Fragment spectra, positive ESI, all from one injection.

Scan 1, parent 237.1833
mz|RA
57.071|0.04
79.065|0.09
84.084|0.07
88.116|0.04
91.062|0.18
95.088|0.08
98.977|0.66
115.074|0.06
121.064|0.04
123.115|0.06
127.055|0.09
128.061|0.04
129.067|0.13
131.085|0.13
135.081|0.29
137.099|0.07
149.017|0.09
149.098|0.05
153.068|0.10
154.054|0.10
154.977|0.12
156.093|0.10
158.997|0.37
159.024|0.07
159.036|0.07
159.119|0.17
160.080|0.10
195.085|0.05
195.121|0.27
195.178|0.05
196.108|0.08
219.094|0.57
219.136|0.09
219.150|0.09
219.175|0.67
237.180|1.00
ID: Unassigned. RT 34 s.

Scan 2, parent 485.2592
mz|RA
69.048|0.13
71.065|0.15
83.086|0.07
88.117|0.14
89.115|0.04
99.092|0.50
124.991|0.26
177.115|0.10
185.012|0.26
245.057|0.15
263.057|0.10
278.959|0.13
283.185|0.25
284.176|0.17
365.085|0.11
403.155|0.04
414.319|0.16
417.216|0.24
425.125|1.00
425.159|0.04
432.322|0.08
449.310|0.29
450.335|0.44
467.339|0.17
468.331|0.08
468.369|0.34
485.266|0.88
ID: Low-mass fragments fit 99.092 C5H11N2+, 83.086 C6H11+. RT 31 s.

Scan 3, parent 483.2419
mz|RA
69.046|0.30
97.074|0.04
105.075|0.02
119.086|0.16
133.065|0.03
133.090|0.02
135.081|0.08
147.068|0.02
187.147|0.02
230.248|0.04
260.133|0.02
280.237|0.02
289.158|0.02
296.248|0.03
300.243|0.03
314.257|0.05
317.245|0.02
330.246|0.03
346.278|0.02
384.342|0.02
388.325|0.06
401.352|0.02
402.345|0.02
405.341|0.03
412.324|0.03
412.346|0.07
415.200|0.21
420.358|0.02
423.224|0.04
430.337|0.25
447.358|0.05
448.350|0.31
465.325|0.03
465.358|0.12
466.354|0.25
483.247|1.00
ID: Mass differences fit C2H4O2 to 423.224. Low-mass fragments fit 119.086 C9H11+, 69.046 C3H5N2+. RT 45 s.

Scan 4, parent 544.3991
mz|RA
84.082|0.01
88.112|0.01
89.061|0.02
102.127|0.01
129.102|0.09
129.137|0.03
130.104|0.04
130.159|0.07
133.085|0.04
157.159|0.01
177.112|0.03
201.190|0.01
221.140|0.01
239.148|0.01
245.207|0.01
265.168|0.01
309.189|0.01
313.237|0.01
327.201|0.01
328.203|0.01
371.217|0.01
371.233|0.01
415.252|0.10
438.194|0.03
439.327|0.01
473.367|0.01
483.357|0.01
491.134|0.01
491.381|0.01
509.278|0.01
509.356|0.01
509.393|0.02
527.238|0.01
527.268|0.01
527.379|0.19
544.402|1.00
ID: Tentative composition C26H58NO10+. Estimated probability 0.68. RT 38 s.
Peak formulas, by exact mass: 133.085 = C6H13O3+; 177.112 = C8H17O4+; 415.252 = C18H39O10+ (C8H19N lost); 439.327 = C22H47O8+ (C4H11NO2 lost); 527.379 = C26H55O10+ (NH3 lost); 544.402 = precursor

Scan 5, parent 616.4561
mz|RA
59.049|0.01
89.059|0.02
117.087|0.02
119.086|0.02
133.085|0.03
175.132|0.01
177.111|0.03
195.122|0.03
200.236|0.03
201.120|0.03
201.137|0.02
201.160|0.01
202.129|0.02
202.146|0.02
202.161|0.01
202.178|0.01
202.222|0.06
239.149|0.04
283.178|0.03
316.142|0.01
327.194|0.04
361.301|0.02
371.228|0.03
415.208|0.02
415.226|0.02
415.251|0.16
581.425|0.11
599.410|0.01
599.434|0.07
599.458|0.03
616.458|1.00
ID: Mass differences fit NH3 to 599.434. Low-mass fragments fit 119.086 C9H11+, 89.059 C4H9O2+, 59.049 C3H7O+. RT 36 s.

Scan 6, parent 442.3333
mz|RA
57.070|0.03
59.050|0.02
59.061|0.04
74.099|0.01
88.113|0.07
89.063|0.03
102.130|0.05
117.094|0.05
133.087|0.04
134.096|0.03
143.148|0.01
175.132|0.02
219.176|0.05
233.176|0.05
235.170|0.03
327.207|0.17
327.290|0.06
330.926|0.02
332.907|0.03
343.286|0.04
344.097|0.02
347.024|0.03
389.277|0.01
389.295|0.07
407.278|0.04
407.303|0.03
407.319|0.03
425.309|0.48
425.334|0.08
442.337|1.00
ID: Mass differences fit NH3 to 425.309. Low-mass fragments fit 59.061 C2H7N2+, 57.070 C4H9+. RT 31 s.

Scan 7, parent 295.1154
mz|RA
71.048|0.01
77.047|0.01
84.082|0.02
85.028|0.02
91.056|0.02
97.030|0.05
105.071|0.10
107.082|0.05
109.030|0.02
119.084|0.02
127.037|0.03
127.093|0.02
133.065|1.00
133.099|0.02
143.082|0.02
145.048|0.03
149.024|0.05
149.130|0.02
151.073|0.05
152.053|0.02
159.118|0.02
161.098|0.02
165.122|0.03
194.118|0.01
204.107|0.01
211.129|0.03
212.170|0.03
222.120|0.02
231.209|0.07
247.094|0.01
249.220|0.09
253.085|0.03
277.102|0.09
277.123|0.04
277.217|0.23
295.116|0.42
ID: Tentative composition C15H19O6+. This scan alone may not settle the call. Estimated probability 0.61. RT 40 s.
Peak formulas, by exact mass: 133.065 = C9H9O+ (C6H10O5 lost); 149.024 = C8H5O3+ (C7H14O3 lost); 295.116 = precursor

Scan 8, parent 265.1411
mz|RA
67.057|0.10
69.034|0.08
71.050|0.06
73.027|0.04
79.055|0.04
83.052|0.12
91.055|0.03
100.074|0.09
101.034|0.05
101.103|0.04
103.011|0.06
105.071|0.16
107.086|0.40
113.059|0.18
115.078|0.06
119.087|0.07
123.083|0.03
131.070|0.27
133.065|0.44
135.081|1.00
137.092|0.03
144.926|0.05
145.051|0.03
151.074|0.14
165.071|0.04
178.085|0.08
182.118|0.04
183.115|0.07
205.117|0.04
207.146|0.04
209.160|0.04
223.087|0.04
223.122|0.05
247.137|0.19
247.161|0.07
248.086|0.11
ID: Tentative formulas, best first: C15H21O4+ 0.23. Low-mass fragments fit 107.086 C8H11+, 71.050 C4H7O+, 69.034 C4H5O+. RT 30 s.

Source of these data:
Organism or sample type: Homo sapiens
Treatment: peak exercise
Material: plasma
Clinical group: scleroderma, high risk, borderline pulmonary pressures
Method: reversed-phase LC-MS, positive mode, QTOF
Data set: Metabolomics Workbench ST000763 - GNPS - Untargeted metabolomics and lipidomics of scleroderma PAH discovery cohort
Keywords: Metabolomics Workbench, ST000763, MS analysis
